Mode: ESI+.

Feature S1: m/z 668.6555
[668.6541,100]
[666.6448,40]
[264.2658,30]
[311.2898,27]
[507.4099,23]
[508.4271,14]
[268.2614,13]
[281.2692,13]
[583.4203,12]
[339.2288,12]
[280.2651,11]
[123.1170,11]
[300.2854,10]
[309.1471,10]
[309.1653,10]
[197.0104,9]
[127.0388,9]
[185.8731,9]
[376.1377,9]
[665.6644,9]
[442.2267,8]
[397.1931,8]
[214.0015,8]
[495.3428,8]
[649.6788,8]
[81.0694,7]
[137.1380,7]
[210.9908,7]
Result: Low-mass fragments fit 123.1170 C9H15+, 81.0694 C6H9+. Eluted at 11.4 min.

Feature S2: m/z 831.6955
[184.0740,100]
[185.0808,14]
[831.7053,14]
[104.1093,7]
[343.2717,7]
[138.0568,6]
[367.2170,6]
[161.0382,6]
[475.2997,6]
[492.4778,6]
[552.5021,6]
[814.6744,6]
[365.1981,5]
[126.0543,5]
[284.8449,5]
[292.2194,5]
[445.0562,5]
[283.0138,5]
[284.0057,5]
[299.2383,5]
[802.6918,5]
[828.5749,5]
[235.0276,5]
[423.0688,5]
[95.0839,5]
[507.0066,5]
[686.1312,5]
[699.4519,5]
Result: Tentative composition C47H96N2O7P+. Confidence 0.74. Eluted at 11.0 min.
Assigned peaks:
126.0543 C6H8NO2+
184.0740 C5H15NO4P+
185.0808 C9H13O4+
299.2383 C21H31O+
365.1981 C19H30N2O3P+
492.4778 C32H62NO2+

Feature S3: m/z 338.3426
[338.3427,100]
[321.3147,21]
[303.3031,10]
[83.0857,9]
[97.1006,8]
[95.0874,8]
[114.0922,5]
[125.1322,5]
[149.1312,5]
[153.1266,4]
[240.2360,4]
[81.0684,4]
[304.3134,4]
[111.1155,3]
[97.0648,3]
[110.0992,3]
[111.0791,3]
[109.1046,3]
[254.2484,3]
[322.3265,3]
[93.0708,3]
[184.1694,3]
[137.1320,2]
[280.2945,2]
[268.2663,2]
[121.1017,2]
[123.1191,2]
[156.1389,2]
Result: A weak lead: FA 22:1 amide, C22H43NO, [M+H]+. Confidence 0.68. Eluted at 11.2 min.
Assigned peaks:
83.0857 C6H11+
97.0648 C6H9O+
97.1006 C7H13+
114.0922 C6H12NO+
121.1017 C9H13+
125.1322 C9H17+
137.1320 C10H17+
153.1266 C10H17O+ loss of C12H27N
156.1389 C9H18NO+ loss of C13H26
184.1694 C11H22NO+ loss of C11H22
254.2484 C16H32NO+ loss of C6H12
303.3031 C22H39+ loss of H2O + NH3
321.3147 C22H41O+ loss of NH3
338.3427 C22H44NO+ (precursor)

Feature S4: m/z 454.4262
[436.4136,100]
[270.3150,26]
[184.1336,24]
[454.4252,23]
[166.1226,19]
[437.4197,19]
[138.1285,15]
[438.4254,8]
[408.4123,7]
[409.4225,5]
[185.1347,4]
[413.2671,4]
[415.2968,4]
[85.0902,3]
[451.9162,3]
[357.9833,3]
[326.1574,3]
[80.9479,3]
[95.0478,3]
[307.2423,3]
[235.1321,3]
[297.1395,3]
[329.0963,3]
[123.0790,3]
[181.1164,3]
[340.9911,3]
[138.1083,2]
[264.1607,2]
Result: Ion formula C28H56NO3+; adduct and structure open. This scan alone may not settle the call. Confidence 0.97. Eluted at 11.3 min.
Assigned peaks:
138.1285 C9H16N+
166.1226 C10H16NO+
184.1336 C10H18NO2+
270.3150 C18H40N+ loss of C10H16O3
436.4136 C28H54NO2+ loss of H2O
454.4252 C28H56NO3+ (precursor)

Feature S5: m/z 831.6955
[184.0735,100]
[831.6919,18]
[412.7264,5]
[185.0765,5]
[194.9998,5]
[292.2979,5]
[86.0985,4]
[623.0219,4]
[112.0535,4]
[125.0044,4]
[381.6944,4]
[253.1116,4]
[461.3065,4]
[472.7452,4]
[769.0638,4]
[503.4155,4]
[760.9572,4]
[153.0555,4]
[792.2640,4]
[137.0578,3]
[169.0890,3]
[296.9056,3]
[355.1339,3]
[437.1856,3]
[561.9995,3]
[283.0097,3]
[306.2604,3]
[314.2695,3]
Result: Tentative composition C47H96N2O7P+. Confidence 0.74. Eluted at 11.0 min.
Assigned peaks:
184.0735 C5H15NO4P+
831.6919 C47H96N2O7P+ (precursor)

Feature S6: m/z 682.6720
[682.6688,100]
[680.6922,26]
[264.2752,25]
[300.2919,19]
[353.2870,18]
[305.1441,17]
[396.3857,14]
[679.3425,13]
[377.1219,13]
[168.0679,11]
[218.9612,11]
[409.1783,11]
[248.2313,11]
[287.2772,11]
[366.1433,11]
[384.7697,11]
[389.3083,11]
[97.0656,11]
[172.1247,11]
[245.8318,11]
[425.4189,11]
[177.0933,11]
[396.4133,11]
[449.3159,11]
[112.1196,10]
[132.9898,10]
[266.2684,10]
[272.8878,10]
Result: Tentative composition C43H88NO4+. This scan alone may not settle the call. Much of the strong signal is not assigned to this ion. Eluted at 11.0 min.

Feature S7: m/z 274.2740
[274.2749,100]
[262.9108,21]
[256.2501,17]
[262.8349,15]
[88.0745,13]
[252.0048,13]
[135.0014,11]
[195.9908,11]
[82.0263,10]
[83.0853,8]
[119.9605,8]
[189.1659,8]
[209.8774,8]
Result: Tentative composition C16H36NO2+. Eluted at 11.0 min.

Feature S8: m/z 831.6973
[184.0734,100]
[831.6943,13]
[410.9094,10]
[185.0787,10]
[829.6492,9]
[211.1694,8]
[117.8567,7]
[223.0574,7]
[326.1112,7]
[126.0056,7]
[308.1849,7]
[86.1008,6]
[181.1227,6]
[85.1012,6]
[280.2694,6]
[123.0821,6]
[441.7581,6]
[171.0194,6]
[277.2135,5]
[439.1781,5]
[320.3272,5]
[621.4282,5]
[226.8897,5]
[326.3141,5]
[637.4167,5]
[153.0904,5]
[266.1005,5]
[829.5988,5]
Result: Tentative composition C47H96N2O7P+. This scan alone may not settle the call. Confidence 0.72. Eluted at 11.1 min.
Assigned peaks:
85.1012 C6H13+
153.0904 C9H13O2+
181.1227 C11H17O2+
184.0734 C5H15NO4P+
211.1694 C13H23O2+
277.2135 C13H29N2O4+
308.1849 C17H26NO4+
831.6943 C47H96N2O7P+ (precursor)

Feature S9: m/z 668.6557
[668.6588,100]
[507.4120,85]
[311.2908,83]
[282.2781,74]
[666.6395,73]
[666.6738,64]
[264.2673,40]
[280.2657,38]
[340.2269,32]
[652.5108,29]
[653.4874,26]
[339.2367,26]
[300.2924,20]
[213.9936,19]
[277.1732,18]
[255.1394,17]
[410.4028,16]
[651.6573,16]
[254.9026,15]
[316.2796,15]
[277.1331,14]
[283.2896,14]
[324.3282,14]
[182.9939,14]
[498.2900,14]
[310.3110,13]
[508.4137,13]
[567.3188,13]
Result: Tentative composition C42H86NO4+. Eluted at 11.3 min.

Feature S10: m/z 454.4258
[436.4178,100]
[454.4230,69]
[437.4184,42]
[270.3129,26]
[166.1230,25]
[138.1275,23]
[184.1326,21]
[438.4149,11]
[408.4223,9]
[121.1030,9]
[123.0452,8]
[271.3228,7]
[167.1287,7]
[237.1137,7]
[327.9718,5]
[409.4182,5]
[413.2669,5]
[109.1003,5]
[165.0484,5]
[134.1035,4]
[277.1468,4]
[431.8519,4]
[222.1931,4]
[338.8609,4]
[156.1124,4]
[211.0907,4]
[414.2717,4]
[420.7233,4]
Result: Ion formula C28H56NO3+; adduct and structure open. This scan alone may not settle the call. Eluted at 11.3 min.

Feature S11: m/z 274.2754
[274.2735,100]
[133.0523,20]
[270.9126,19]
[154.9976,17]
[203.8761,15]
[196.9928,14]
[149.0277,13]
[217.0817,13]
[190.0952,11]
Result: Ion formula C16H36NO2+; adduct and structure open. This scan alone may not settle the call. Eluted at 11.0 min.

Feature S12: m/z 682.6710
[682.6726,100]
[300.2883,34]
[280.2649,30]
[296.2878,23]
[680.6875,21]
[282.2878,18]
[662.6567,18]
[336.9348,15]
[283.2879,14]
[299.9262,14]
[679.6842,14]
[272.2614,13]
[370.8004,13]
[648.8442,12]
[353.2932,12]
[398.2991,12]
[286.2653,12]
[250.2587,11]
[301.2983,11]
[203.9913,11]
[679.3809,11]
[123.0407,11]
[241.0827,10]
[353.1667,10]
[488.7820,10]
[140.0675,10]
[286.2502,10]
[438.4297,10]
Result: Tentative composition C43H88NO4+. Eluted at 11.1 min.

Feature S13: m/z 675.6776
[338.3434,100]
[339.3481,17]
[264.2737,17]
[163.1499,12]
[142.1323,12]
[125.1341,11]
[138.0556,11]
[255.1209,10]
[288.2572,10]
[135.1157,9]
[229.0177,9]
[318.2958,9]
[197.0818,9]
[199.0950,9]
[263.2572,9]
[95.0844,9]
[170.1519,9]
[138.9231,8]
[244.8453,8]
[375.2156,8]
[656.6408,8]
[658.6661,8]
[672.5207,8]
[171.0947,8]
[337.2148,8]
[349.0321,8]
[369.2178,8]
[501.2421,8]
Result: Tentative composition C44H87N2O2+. This scan alone may not settle the call. Confidence 0.72. Eluted at 11.3 min.
Assigned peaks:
138.0556 C7H8NO2+
288.2572 C19H32N2+•
338.3434 C22H44NO+

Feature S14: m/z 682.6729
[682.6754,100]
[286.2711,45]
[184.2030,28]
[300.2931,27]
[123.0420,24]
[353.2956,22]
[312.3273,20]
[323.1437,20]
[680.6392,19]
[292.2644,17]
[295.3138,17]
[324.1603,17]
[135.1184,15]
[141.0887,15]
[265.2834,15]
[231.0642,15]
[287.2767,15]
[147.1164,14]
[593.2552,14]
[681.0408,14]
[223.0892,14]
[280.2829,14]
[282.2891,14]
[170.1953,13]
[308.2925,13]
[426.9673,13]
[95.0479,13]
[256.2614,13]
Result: Low-mass fragments fit 147.1164 C11H15+. Eluted at 11.1 min.

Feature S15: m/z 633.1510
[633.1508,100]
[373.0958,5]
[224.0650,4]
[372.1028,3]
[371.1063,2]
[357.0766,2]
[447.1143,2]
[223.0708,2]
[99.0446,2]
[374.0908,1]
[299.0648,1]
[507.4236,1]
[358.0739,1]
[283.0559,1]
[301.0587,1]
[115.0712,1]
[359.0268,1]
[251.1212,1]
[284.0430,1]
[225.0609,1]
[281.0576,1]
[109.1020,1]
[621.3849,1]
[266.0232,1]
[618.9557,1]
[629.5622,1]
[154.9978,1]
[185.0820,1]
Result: Low-mass fragments fit 109.1020 C8H13+, 99.0446 C5H7O2+. Eluted at 11.0 min.

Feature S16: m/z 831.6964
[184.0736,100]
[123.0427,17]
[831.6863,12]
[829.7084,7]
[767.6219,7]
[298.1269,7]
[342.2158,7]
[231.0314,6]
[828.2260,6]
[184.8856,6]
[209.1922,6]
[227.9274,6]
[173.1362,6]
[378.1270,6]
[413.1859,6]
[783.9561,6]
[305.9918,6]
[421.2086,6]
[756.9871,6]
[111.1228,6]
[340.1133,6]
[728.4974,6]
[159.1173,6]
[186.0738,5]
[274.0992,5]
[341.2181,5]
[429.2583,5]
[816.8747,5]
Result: A weak lead: SM 42:0;O4, C47H97N2O8P, [M+H-H2O]+. Confidence 0.57. Eluted at 11.0 min.
Assigned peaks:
159.1173 C12H15+
184.0736 C5H15NO4P+
341.2181 C14H34N2O5P+
831.6863 C47H96N2O7P+ (precursor)

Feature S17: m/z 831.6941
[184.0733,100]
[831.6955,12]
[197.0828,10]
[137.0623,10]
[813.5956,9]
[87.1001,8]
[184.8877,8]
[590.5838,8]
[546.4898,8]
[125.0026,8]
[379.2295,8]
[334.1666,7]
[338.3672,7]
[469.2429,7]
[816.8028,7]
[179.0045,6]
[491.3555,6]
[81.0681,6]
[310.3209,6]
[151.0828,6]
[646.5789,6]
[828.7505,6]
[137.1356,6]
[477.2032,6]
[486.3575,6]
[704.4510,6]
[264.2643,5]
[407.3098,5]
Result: A weak lead: SM 42:1;O3, C47H95N2O7P, [M+H]+. Confidence 0.61. Eluted at 11.0 min.
Assigned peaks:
184.0733 C5H15NO4P+
590.5838 C39H76NO2+
831.6955 C47H96N2O7P+ (precursor)

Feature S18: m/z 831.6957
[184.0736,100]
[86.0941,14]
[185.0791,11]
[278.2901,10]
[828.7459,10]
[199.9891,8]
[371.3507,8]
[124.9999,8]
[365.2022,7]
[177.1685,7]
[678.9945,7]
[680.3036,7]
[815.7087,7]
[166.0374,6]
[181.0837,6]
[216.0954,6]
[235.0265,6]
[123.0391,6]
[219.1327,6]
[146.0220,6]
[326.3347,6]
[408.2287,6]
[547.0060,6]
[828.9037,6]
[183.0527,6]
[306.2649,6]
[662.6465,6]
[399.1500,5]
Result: Tentative composition C47H96N2O7P+. Confidence 0.74. Eluted at 11.1 min.
Assigned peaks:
123.0391 C2H7N2O4+
124.9999 C2H6O4P+
146.0220 CH9NO5P+
183.0527 C4H12N2O4P+
184.0736 C5H15NO4P+
219.1327 C9H19N2O4+
306.2649 C16H36NO4+
371.3507 C23H47O3+
408.2287 C22H35NO4P+

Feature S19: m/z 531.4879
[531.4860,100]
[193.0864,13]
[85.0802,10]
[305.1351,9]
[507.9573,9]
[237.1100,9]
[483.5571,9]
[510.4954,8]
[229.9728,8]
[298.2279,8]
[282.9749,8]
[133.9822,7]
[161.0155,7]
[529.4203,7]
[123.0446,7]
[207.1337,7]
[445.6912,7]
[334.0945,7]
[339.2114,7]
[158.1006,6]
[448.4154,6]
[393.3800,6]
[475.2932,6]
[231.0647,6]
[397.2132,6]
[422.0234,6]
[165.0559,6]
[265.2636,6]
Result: Low-mass fragments fit 123.0446 C7H7O2+. Eluted at 11.3 min.

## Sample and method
Organism: Citrus sinensis
MS platform: maXis 4G
Preparation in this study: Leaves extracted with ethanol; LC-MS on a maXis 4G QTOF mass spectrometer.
Material: leaf
Method: maXis 4G LC-MS
Extract: ethanol
Project: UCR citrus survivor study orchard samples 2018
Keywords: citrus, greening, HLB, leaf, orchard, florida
